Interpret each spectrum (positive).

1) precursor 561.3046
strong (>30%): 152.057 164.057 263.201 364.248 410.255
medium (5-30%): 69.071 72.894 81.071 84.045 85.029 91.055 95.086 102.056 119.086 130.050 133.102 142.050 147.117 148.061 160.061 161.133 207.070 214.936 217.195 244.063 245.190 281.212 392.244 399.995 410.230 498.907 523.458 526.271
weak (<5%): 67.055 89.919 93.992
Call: Candidate ion formulas, none certain: C27H41N6O7+ (95% of fragment height). Low-mass fragments fit 164.057 C6H6N5O+, 161.133 C12H17+, 160.061 C6H10NO4+, 148.061 C5H10NO4+, 147.117 C11H15+, 142.050 C6H8NO3+, 133.102 C10H13+, 130.050 C5H8NO3+, 119.086 C9H11+, 102.056 C4H8NO2+, 95.086 C7H11+, 91.055 C7H7+, 85.029 C4H5O2+, 84.045 C4H6NO+. Possible markers: 84.045 (glutamate or glutamine fragment). Eluted at 946 s.

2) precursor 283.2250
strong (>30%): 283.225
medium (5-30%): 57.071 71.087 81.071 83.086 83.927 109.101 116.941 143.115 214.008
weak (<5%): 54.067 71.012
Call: [M+Na]+ of C15H32O3; a weak lead is 2-(2-undecoxyethoxy)ethanol, CCCCCCCCCCCOCCOCCO or something close to it. Class: Organooxygen compounds. Another ion of the same compound would help confirm this. Eluted at 956 s.
Fragment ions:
283.225 C15H32NaO3+ precursor
109.101 C8H13+
83.086 C6H11+
81.071 C6H9+
71.087 C5H11+
57.071 C4H9+

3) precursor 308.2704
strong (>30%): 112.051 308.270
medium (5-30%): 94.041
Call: C18H34N3O+; most likely C18H33N3O as [M+H]+. No structure assigned. Eluted at 968 s.
Fragment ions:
308.270 C18H34N3O+ precursor
112.051 C4H6N3O+
94.041 C4H4N3+
Chance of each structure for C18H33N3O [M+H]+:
CCCCCCCCCCCCCCn1ccnc1C=NO (in silico): 0.15
not listed: 0.85

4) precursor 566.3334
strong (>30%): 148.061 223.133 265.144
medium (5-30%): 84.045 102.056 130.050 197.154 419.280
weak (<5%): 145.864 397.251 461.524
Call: Candidate ion formulas, none certain: C30H48NO9+ (68% of fragment height). If C30H48NO9+: fragment formulas: 419.280 C25H39O5+, 265.144 C15H21O4+, 223.133 C13H19O3+, 197.154 C12H21O2+, 148.061 C5H10NO4+, 130.050 C5H8NO3+, 102.056 C4H8NO2+, 84.045 C4H6NO+. Eluted at 973 s.

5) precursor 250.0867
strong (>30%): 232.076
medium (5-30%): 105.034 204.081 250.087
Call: Tentatively 2-Cyano-3,3-diphenylacrylic acid, N#CC(C(=O)O)=C(c1ccccc1)c1ccccc1 (C16H11NO2, [M+H]+). Eluted at 974 s.
Fragment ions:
250.087 C16H12NO2+ precursor
232.076 C16H10NO+ (loss of H2O)
204.081 C15H10N+ (loss of CH2O2)
105.034 C7H5O+
Chance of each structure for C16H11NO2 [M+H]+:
2-Cyano-3,3-diphenylacrylic acid, N#CC(C(=O)O)=C(c1ccccc1)c1ccccc1: 0.67
not listed: 0.33

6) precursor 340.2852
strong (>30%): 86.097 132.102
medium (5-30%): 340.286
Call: C20H38NO3+; most likely C20H37NO3 as [M+H]+. No structure assigned. Class: Carboxylic acids and derivatives. Eluted at 978 s.
Fragment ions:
340.286 C20H38NO3+ precursor
132.102 C6H14NO2+
86.097 C5H12N+

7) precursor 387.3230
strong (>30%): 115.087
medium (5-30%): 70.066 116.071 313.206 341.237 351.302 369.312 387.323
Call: [M+H]+ of C21H42N2O4; probably 3-hydroxyhexadecanoyl ornithine, CCCCCCCCCCCCCC(O)CC(=O)NC(CCCN)C(=O)O or a near isomer. Class: Carboxylic acids and derivatives. Eluted at 1246 s.
Fragment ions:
387.323 C21H43N2O4+ precursor
369.312 C21H41N2O3+ (loss of H2O)
351.302 C21H39N2O2+ (loss of 2 H2O)
116.071 C5H10NO2+
115.087 C5H11N2O+
70.066 C4H8N+
Chance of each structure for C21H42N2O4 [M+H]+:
3-hydroxyhexadecanoyl ornithine, CCCCCCCCCCCCCC(O)CC(=O)NC(CCCN)C(=O)O: 0.28
not listed: 0.72

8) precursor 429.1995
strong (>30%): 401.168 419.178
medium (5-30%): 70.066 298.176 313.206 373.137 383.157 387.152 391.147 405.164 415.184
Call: Mass differences fit C2H4 to 401.168, C3H6 to 387.152, C4H8 to 373.137. Eluted at 1248 s.

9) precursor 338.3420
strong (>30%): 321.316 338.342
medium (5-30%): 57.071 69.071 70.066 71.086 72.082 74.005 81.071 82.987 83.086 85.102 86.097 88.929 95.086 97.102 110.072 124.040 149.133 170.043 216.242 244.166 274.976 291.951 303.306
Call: Likely the lipid FA 22:1 amide (C22H43NO, [M+H]+). Eluted at 1249 s.
Fragment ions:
338.342 C22H44NO+ precursor
321.316 C22H41O+ (loss of NH3)
303.306 C22H39+ (loss of H2O + NH3)
149.133 C11H17+
97.102 C7H13+
95.086 C7H11+
86.097 C5H12N+
85.102 C6H13+
83.086 C6H11+
81.071 C6H9+
72.082 C4H10N+
71.086 C5H11+
70.066 C4H8N+
69.071 C5H9+
57.071 C4H9+

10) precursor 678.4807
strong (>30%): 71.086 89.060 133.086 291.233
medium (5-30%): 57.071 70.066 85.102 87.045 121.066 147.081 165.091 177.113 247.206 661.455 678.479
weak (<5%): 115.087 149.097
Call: [M+NH4]+ of C35H64O11; a weak lead is CC(C)CCCCCCc1ccc(OCCOCCOCCOCCOCCOCCOCCOCCOCCOCCO)cc1 or something close to it. Class: Phenol ethers. Eluted at 1250 s.
Fragment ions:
678.479 C35H68NO11+ precursor
661.455 C35H65O11+ (loss of NH3)
291.233 C19H31O2+
247.206 C17H27O+
177.113 C8H17O4+
165.091 C10H13O2+
149.097 C10H13O+
147.081 C10H11O+
133.086 C6H13O3+
121.066 C8H9O+
89.060 C4H9O2+
87.045 C4H7O2+
85.102 C6H13+
71.086 C5H11+
57.071 C4H9+
Chance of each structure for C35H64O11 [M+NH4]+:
CCCCCCCCCc1ccc(OCCOCCOCCOCCOCCOCCOCCOCCOCCOCCO)cc1: 0.29
CCCCCCC(C)(C)c1ccc(OCCOCCOCCOCCOCCOCCOCCOCCOCCOCCO)cc1: 0.14
CC(C)C(C)CC(C)(C)c1ccc(OCCOCCOCCOCCOCCOCCOCCOCCOCCOCCO)cc1: 0.06
CC(C)CCCCCCc1ccc(OCCOCCOCCOCCOCCOCCOCCOCCOCCOCCO)cc1: 0.03
not listed: 0.48

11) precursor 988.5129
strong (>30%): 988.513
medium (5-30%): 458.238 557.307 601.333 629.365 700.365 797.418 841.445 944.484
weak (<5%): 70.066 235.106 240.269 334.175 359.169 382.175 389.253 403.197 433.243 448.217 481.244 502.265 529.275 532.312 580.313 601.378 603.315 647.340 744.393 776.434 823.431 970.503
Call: Tentative composition C48H71N9NaO12+. Eluted at 1250 s.
Fragment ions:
988.513 C48H71N9NaO12+ precursor
970.503 C48H69N9NaO11+ (loss of H2O)
841.445 C39H62N8NaO11+
797.418 C37H58N8NaO10+
240.269 C16H34N+
70.066 C4H8N+

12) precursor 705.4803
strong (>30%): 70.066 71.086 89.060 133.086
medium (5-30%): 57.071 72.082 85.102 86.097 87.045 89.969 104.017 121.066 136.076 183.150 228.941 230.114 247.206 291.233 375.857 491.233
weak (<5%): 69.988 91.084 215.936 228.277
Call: Low-mass fragments fit 136.076 C8H10NO+, 133.086 C6H13O3+, 121.066 C8H9O+, 89.060 C4H9O2+, 87.045 C4H7O2+, 86.097 C5H12N+, 85.102 C6H13+. Possible markers: 133.086 (polyethylene glycol unit), 89.060 (polyethylene glycol unit), 86.097 (leucine or isoleucine immonium). Eluted at 1251 s.

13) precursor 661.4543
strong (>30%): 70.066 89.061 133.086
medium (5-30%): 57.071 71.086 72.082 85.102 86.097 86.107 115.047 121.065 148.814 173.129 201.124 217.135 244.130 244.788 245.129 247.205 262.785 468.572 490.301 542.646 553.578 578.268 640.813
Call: Low-mass fragments fit 173.129 C8H17N2O2+, 133.086 C6H13O3+, 121.065 C8H9O+, 86.097 C5H12N+. Possible markers: 133.086 (polyethylene glycol unit), 86.097 (leucine or isoleucine immonium). Eluted at 1252 s.

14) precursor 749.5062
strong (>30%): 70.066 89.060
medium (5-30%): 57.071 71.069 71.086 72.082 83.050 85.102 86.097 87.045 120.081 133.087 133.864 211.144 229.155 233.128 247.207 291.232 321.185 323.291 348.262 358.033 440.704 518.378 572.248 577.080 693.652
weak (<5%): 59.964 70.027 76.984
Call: Low-mass fragments fit 133.087 C6H13O3+, 120.081 C8H10N+, 89.060 C4H9O2+, 87.045 C4H7O2+, 83.050 C5H7O+. Possible markers: 133.087 (polyethylene glycol unit), 89.060 (polyethylene glycol unit). Eluted at 1252 s.

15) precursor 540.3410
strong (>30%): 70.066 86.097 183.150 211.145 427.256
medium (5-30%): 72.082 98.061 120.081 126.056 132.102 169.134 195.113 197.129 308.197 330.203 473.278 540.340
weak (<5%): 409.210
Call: [M+H]+ of C26H45N5O7; a weak lead is CCC(C)C(N)C(=O)N1CCCC1C(=O)N1CCCC1C(=O)NC(CC(C)C)C(=O)NC(C(=O)O)C(C)O or something close to it. Class: Polypeptides. Eluted at 1252 s.
Fragment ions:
540.340 C26H46N5O7+ precursor
473.278 C25H37N4O5+ (loss of CH9NO2)
427.256 C20H35N4O6+
409.210 C19H29N4O6+
330.203 C15H28N3O5+
308.197 C16H26N3O3+
211.145 C11H19N2O2+
197.129 C10H17N2O2+
195.113 C10H15N2O2+
183.150 C10H19N2O+
169.134 C9H17N2O+
132.102 C6H14NO2+
126.056 C6H8NO2+
120.081 C8H10N+
98.061 C5H8NO+
86.097 C5H12N+
72.082 C4H10N+
70.066 C4H8N+
Chance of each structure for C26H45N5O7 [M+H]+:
CCC(C)C(N)C(=O)N1CCCC1C(=O)N1CCCC1C(=O)NC(CC(C)C)C(=O)NC(C(=O)O)C(C)O: 0.28
CCC(C)C(N)C(=O)N1CCCC1C(=O)N1CCCC1C(=O)NC(C(=O)NC(C(=O)O)C(C)O)C(C)CC (in silico): 0.03
CC(C)CC(N)C(=O)N1CCCC1C(=O)N1CCCC1C(=O)NC(CC(C)C)C(=O)NC(C(=O)O)C(C)O (in silico): 0.03
not listed: 0.66

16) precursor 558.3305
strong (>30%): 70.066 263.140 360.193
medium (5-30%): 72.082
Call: [M+H]+ of C29H43N5O6; a weak lead is CC(C)C(N)C(=O)NC(C(=O)N1CCCC1C(=O)N1CCCC1C(=O)NC(Cc1ccccc1)C(=O)O)C(C)C or something close to it. Class: Polypeptides. Eluted at 1252 s.
Fragment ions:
360.193 C19H26N3O4+
263.140 C14H19N2O3+
72.082 C4H10N+
70.066 C4H8N+
Chance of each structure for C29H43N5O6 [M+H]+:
CC(C)C(N)C(=O)NC(C(=O)N1CCCC1C(=O)N1CCCC1C(=O)NC(Cc1ccccc1)C(=O)O)C(C)C: 0.46
not listed: 0.54

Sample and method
Source: Pseudomonas donghuensis
Instrument: Q Exactive
Preparation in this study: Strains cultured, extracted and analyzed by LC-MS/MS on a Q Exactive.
Strain: HYS
Data set: Tiny Earth JGI strains Batch 1
